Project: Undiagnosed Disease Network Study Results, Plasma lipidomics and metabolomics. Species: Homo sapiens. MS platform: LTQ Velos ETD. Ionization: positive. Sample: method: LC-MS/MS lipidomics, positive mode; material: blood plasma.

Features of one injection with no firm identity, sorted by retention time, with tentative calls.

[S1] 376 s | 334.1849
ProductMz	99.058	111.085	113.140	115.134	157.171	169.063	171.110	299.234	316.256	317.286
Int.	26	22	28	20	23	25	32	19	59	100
Ion formula C15H28NO7+; adduct and structure open. This scan alone may not settle the call. Much of the strong signal is not assigned to this ion.

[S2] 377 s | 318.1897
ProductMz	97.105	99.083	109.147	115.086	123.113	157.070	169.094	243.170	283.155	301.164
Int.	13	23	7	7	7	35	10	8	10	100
Best ion formula, uncertain: C15H28NO6+. (p = 0.52).
Peak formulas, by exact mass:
  301.164: C15H25O6+ loss of NH3

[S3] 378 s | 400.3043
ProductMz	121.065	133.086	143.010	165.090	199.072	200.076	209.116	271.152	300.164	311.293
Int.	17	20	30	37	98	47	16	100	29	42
[M+NH4]+ of C22H38O5, probably Triton X-45(n=4), CC(C)(C)CC(C)(C)c1ccc(OCCOCCOCCOCCO)cc1.

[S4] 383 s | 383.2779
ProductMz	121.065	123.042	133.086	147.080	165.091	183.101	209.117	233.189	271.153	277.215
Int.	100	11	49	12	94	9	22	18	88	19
[M+H]+ of C22H38O5, probably Triton X-45(n=4), CC(C)(C)CC(C)(C)c1ccc(OCCOCCOCCOCCO)cc1. Likely class: Benzene and substituted derivatives. (p = 0.73).
Peak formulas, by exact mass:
  277.215: C18H29O2+ (piece *CCOCCOc1ccc(C(C)(C)CC(C)(C)C)cc1)
  271.153: C14H23O5+ (piece *c1ccc(OCCOCCOCCOCCO)cc1)
  233.189: C16H25O+ (piece *CCOc1ccc(C(C)(C)CC(C)(C)C)cc1)
  209.117: C12H17O3+
  183.101: C10H15O3+
  165.091: C10H13O2+
  147.080: C10H11O+
  121.065: C8H9O+
Ranked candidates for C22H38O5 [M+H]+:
  Triton X-45(n=4), CC(C)(C)CC(C)(C)c1ccc(OCCOCCOCCOCCO)cc1 (0.73)
  not listed (0.27)

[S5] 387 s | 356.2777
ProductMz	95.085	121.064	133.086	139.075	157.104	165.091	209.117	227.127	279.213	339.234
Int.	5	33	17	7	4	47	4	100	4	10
[M+NH4]+ of C20H34O4; best candidate, uncertain: CC(C)(C)CC(C)(C)c1ccc(OCCOCCOCCO)cc1. Likely class: Benzene and substituted derivatives. (p = 0.64).
Peak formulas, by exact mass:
  227.127: C12H19O4+
  165.091: C10H13O2+
  139.075: C8H11O2+
  121.064: C8H9O+
  95.085: C7H11+
Ranked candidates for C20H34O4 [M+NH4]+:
  CC(C)(C)CC(C)(C)c1ccc(OCCOCCOCCO)cc1 (0.64)
  CCCCCC(C)(C)c1ccc(OCCOCCOCCO)cc1 (0.06)
  not listed (0.30)

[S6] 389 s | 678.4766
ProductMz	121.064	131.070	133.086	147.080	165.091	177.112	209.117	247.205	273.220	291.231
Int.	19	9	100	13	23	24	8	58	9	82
[M+NH4]+ of C35H64O11; a weak lead is CCCCCCCCCc1ccc(OCCOCCOCCOCCOCCOCCOCCOCCOCCOCCO)cc1 or something close to it. Likely class: Phenol ethers. (p = 0.53).
Peak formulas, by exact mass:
  291.231: C19H31O2+
  273.220: C19H29O+
  247.205: C17H27O+
  209.117: C12H17O3+
  177.112: C8H17O4+
  165.091: C10H13O2+
  147.080: C10H11O+
  133.086: C6H13O3+
  131.070: C6H11O3+
  121.064: C8H9O+
Ranked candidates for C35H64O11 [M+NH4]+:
  CCCCCCCCCc1ccc(OCCOCCOCCOCCOCCOCCOCCOCCOCCOCCO)cc1 (0.34)
  CC(C)CC(C)CC(C)c1ccc(OCCOCCOCCOCCOCCOCCOCCOCCOCCOCCO)cc1 (0.06)
  CCC(C)CCC(CC)c1ccc(OCCOCCOCCOCCOCCOCCOCCOCCOCCOCCO)cc1 (0.06)
  CCCCCCC(C)(C)c1ccc(OCCOCCOCCOCCOCCOCCOCCOCCOCCOCCO)cc1 (0.04)
  CC(C)CCCCCCc1ccc(OCCOCCOCCOCCOCCOCCOCCOCCOCCOCCO)cc1 (0.03)
  not listed (0.47)

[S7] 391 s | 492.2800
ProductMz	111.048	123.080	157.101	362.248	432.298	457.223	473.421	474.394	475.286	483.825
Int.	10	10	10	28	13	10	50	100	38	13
Best ion formula, uncertain: C23H42NO10+. This scan alone may not settle the call.

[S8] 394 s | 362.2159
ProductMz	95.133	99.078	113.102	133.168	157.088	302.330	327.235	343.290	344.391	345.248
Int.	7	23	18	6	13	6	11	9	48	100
Ion formula C17H32NO7+; adduct and structure open. This scan alone may not settle the call.

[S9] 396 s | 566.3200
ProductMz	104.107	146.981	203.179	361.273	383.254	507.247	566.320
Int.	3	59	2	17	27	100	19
Likely the lipid LPC 20:4 (C28H50NO7P, [M+Na]+). (p = 0.89).
Peak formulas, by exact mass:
  566.320: C28H50NNaO7P+ (precursor)
  507.247: C25H41NaO7P+ loss of C3H9N
  361.273: C23H37O3+
  146.981: C2H5NaO4P+

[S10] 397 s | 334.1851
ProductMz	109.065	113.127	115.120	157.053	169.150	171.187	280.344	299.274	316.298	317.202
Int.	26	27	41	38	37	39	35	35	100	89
Ion formula C15H28NO7+; adduct and structure open. This scan alone may not settle the call. Much of the strong signal is not assigned to this ion.

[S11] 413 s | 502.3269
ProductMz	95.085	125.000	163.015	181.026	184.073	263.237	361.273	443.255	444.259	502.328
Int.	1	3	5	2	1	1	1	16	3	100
Best ion formula, uncertain: C26H49NO6P+. (p = 0.88).
Peak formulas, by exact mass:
  502.328: C26H49NO6P+ (precursor)
  443.255: C23H40O6P+ loss of C3H9N
  361.273: C23H37O3+
  184.073: C5H15NO4P+
  181.026: C5H10O5P+
  163.015: C5H8O4P+
  125.000: C2H6O4P+

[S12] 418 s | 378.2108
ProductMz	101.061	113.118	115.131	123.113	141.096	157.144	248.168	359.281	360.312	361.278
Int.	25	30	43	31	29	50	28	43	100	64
Fragments with one fitting formula: 157.144 C7H17N4+. Formula: undetermined. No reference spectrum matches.

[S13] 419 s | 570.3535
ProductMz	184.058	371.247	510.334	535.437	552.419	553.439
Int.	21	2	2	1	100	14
Best ion formula, uncertain: C30H53NO7P+. This scan alone may not settle the call. Much of the strong signal is not assigned to this ion.

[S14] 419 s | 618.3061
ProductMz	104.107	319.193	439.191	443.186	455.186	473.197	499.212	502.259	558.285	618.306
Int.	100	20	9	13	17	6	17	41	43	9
Losses from the precursor: C2H4O2 to 558.285. Fragments with one fitting formula: 104.107 C5H14NO+. Formula: undetermined. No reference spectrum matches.

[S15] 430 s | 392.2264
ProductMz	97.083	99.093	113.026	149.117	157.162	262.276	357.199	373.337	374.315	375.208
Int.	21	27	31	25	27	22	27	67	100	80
Best ion formula, uncertain: C18H34NO8+. This scan alone may not settle the call.

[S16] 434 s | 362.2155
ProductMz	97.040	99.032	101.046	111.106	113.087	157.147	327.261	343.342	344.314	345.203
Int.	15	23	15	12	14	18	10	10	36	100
Ion formula C17H32NO7+; adduct and structure open. This scan alone may not settle the call. Much of the strong signal is not assigned to this ion.

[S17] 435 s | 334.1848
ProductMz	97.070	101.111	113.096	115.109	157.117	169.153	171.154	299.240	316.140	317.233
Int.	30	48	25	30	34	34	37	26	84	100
Ion formula C15H28NO7+; adduct and structure open. This scan alone may not settle the call. Much of the strong signal is not assigned to this ion.

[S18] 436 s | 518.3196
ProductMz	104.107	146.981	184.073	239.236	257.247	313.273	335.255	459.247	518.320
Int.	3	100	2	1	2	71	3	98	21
Tentatively the lipid LPC 16:0 (C24H50NO7P, [M+Na]+). (p = 0.64).
Peak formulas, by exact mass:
  518.320: C24H50NNaO7P+ (precursor)
  459.247: C21H41NaO7P+ loss of C3H9N
  313.273: C19H37O3+
  146.981: C2H5NaO4P+

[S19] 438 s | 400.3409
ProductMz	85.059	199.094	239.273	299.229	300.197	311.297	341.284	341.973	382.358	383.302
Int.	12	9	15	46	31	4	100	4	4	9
Best ion formula, uncertain: C23H46NO4+. Much of the strong signal is not assigned to this ion.

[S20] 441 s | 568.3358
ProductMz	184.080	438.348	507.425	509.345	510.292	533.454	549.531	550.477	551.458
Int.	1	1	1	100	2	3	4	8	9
Ion formula C28H52NNaO7P+; adduct and structure open. This scan alone may not settle the call.

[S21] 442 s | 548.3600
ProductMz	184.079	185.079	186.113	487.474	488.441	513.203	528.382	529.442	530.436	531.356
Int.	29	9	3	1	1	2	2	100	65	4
Best ion formula, uncertain: C28H53NO7P+. The selected precursor is its M+2 isotope peak.

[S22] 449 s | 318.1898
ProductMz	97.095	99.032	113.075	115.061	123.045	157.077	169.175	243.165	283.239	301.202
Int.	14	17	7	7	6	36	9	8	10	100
Ion formula C15H28NO6+; adduct and structure open. This scan alone may not settle the call. Much of the strong signal is not assigned to this ion.

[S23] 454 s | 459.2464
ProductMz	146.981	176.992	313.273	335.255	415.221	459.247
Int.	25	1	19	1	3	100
[M+Na]+ of C21H41O7P; a weak lead is C=COP(=O)(O)OCC(O)COC(=O)CCCCCCCCCCCCCCC or something close to it. Likely class: Glycerophospholipids. (p = 0.51).
Peak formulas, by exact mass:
  459.247: C21H41NaO7P+ (precursor)
  415.221: C19H37NaO6P+ loss of C2H4O
  313.273: C19H37O3+
  146.981: C2H5NaO4P+
Ranked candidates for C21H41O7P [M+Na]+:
  C=COP(=O)(O)OCC(O)COC(=O)CCCCCCCCCCCCCCC (0.25)
  CCCCCCCCCCCCCCCC(=O)OCC(O)COP1(=O)OCCO1 (in silico) (0.10)
  not listed (0.65)

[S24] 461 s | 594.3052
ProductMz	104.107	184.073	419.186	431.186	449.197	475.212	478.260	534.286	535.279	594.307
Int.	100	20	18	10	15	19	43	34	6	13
Losses from the precursor: C2H4O2 to 534.286. Fragments with one fitting formula: 104.107 C5H14NO+. Formula: undetermined. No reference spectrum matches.

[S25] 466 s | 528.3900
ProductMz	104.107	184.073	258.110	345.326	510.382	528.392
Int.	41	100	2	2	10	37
Fragments with one fitting formula: 104.107 C5H14NO+. Formula candidates: C28H55N3O4P+ (94% of fragment height). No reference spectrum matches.

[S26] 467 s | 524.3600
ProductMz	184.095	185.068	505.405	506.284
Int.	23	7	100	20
Ion formula C26H53NO7P+; adduct and structure open. The selected precursor is its M+2 isotope peak.

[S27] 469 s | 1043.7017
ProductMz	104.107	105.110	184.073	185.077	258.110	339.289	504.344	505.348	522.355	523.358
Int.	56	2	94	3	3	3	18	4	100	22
Ion formula C52H105N2O14P2+; adduct and structure open. Likely class: Glycerophospholipids. (p = 0.99).
Peak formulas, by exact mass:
  184.073: C5H15NO4P+
  104.107: C5H14NO+

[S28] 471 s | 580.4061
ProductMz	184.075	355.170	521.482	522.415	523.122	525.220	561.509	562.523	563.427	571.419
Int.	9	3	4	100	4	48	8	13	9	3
Best ion formula, uncertain: C28H59N3O7P+. This scan alone may not settle the call. (p = 0.72).
Peak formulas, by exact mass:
  184.075: C12H10NO+

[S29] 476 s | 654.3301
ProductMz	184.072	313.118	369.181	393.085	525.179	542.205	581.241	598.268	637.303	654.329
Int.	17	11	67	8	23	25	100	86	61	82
Best ion formula, uncertain: C33H54NO8P2+. This scan alone may not settle the call. (p = 0.77).
Peak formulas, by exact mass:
  654.329: C33H54NO8P2+ (precursor)
  637.303: C33H51O8P2+ loss of NH3
  598.268: C29H46NO8P2+ loss of C4H8
  581.241: C29H43O8P2+ loss of C4H11N
  542.205: C25H38NO8P2+
  525.179: C25H35O8P2+
  393.085: C15H23O8P2+
  369.181: C19H30O5P+
  184.072: C5H15NO4P+

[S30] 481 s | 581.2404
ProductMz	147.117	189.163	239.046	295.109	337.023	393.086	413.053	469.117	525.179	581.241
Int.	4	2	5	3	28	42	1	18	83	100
Losses from the precursor: C4H8 to 525.179. Fragments with one fitting formula: 147.117 C11H15+. Formula candidates: C29H43O8P2+ (100% of fragment height). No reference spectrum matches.

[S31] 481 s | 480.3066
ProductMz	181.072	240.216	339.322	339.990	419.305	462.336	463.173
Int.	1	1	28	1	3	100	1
Best ion formula, uncertain: C23H47NO7P+. This scan alone may not settle the call. Much of the strong signal is not assigned to this ion.

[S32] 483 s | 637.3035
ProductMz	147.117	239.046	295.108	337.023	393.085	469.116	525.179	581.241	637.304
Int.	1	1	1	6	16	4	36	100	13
Best ion formula, uncertain: C33H51O8P2+. Another ion of the same compound would help confirm this. (p = 0.71).
Peak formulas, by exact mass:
  637.304: C33H51O8P2+ (precursor)
  581.241: C29H43O8P2+ loss of C4H8
  525.179: C25H35O8P2+
  393.085: C15H23O8P2+
  337.023: C11H15O8P2+

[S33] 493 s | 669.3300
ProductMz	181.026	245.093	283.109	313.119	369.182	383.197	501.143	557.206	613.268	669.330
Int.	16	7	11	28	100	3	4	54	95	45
Losses from the precursor: C4H8 to 613.268. Formula candidates: C34H55O9P2+ (100% of fragment height). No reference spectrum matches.

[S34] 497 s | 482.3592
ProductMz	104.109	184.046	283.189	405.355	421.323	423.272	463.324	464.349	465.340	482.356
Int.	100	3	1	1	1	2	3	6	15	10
Ion formula C24H53NO6P+; adduct and structure open. This scan alone may not settle the call. Much of the strong signal is not assigned to this ion.
